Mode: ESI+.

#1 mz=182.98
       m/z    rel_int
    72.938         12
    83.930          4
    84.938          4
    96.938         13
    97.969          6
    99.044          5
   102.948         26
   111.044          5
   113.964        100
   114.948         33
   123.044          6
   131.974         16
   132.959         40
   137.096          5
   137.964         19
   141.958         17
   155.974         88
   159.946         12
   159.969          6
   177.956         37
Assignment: Likely inorganic or metal-containing ion. Elutes at 177 s.

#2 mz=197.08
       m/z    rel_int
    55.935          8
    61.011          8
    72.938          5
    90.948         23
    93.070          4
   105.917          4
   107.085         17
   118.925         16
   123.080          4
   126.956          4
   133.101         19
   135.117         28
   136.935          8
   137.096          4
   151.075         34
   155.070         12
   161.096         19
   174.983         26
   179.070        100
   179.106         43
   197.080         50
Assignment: Fragments with one fitting formula: 155.070 C8H11O3+, 107.085 C8H11+. Formula: undetermined. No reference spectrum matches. Elutes at 174 s.

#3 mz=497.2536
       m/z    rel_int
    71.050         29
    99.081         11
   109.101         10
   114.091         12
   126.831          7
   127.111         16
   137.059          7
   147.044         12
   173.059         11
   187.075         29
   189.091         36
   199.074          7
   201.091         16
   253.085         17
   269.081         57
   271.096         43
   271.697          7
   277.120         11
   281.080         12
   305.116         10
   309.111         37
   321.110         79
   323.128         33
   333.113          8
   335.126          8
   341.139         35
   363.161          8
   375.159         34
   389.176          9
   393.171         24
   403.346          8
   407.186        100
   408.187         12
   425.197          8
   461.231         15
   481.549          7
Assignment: Fragments with one fitting formula: 127.111 C8H15O+, 114.091 C6H12NO+, 71.050 C4H7O+. Formula: undetermined. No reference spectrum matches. Elutes at 184 s.

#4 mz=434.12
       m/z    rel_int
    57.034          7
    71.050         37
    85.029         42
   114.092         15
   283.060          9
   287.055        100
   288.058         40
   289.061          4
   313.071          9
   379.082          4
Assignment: Fragments with one fitting formula: 114.092 C6H12NO+, 85.029 C4H5O2+, 71.050 C4H7O+. Formula: undetermined. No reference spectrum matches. Elutes at 146 s.

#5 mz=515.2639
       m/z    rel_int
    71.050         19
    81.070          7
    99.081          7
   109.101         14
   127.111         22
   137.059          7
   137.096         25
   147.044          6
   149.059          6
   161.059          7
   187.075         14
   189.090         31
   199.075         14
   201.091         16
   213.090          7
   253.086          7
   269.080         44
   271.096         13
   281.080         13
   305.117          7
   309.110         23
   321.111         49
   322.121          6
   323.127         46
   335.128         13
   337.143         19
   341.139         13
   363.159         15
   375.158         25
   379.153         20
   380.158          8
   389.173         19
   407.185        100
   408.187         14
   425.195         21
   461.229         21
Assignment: Fragments with one fitting formula: 109.101 C8H13+, 81.070 C6H9+, 71.050 C4H7O+. Formula: undetermined. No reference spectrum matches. Elutes at 183 s.

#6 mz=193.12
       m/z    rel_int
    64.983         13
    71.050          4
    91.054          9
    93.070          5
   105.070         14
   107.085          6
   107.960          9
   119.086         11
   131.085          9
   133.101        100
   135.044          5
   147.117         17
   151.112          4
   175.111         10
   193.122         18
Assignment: Fragments with one fitting formula: 119.086 C9H11+. Formula: undetermined. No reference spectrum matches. Elutes at 197 s.

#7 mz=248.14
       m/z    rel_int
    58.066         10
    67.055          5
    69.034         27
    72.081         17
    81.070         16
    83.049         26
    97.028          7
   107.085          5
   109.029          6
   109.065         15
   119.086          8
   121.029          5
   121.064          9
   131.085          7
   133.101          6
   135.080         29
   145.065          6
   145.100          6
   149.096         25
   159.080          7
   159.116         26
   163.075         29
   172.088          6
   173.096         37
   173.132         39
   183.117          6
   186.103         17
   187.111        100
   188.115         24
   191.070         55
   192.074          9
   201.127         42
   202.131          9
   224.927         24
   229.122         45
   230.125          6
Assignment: Fragments with one fitting formula: 173.132 C13H17+, 135.080 C9H11O+, 69.034 C4H5O+. Formula: undetermined. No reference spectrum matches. Elutes at 169 s.

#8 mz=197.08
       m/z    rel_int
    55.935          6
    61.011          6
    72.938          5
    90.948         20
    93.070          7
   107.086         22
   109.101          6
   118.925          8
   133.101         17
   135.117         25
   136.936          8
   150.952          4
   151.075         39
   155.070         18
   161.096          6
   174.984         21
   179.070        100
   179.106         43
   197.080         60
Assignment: Fragments with one fitting formula: 107.086 C8H11+, 93.070 C7H9+. Formula: undetermined. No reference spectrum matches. Elutes at 197 s.

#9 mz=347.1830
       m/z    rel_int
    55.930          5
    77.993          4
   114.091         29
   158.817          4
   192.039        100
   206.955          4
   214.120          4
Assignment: Fragments with one fitting formula: 114.091 C6H12NO+. Formula: undetermined. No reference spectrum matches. Elutes at 174 s.

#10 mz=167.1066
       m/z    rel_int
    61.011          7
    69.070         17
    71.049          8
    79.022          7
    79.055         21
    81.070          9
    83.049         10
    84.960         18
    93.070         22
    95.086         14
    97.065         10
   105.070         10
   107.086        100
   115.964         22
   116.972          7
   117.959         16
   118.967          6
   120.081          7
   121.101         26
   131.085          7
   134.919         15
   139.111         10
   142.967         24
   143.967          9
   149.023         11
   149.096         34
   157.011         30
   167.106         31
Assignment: Fragments with one fitting formula: 107.086 C8H11+, 93.070 C7H9+, 79.055 C6H7+. Formula: undetermined. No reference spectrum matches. Elutes at 168 s.

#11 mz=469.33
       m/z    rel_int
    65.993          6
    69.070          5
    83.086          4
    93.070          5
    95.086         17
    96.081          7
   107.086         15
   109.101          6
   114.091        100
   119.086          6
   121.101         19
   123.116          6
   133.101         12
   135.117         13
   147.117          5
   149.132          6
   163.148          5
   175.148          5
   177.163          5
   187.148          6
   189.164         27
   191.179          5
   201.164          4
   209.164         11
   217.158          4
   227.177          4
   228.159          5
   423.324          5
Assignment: Fragments with one fitting formula: 114.091 C6H12NO+, 107.086 C8H11+, 95.086 C7H11+. Formula: undetermined. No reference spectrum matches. Elutes at 165 s.

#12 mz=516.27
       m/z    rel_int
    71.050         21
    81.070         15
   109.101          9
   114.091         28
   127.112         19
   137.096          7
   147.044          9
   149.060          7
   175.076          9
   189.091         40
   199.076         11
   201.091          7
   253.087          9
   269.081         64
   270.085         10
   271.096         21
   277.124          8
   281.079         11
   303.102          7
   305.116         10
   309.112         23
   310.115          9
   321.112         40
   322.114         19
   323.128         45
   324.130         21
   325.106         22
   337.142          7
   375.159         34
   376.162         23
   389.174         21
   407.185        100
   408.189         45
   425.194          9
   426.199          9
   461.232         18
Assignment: Fragments with one fitting formula: 127.112 C8H15O+, 114.091 C6H12NO+, 71.050 C4H7O+. Formula: undetermined. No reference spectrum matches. Elutes at 180 s.

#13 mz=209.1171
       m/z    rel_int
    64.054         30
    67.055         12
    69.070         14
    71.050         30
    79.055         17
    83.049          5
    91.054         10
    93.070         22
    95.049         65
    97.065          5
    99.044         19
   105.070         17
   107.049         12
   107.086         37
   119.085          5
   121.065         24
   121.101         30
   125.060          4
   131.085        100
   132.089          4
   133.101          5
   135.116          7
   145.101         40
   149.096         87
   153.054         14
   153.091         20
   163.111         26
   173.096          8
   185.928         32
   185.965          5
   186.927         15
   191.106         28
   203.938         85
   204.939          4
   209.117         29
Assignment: Fragments with one fitting formula: 149.096 C10H13O+, 131.085 C10H11+, 95.049 C6H7O+. Formula: undetermined. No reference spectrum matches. Elutes at 166 s.

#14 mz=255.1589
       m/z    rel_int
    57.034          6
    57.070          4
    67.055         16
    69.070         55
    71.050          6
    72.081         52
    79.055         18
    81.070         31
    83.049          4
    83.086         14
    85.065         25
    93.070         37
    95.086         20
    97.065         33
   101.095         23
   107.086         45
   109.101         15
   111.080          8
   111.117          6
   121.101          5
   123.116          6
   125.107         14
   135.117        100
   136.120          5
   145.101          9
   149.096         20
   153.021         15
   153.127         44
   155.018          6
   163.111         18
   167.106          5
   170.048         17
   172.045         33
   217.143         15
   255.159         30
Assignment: Fragments with one fitting formula: 135.117 C10H15+, 72.081 C4H10N+, 69.070 C5H9+. Formula: undetermined. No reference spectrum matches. Elutes at 181 s.

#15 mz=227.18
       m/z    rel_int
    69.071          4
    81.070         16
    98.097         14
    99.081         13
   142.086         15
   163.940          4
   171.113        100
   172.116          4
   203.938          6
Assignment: Fragments with one fitting formula: 81.070 C6H9+. Formula: undetermined. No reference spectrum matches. Elutes at 182 s.

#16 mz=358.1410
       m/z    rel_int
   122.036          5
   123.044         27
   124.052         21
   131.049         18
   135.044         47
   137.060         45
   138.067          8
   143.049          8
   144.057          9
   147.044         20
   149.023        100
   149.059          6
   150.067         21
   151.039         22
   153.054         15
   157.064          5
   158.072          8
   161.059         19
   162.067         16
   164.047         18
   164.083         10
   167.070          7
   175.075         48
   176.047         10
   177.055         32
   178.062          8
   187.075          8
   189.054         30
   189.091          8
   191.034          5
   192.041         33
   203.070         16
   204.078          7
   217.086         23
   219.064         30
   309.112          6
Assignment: Fragments with one fitting formula: 151.039 C8H7O3+, 131.049 C9H7O+, 123.044 C7H7O2+. Formula: undetermined. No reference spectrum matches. Elutes at 200 s.

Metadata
Organism: Euphorbiaceae
Acquired on: Q-Exactive Plus
Preparation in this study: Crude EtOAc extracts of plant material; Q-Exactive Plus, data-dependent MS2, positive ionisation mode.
Material: plant crude extract
Setting: New Caledonia
Extract: ethyl acetate
Method: Q-Exactive Plus, ddMS2, positive mode
Project: New Caledonian Euphorbiaceae part1
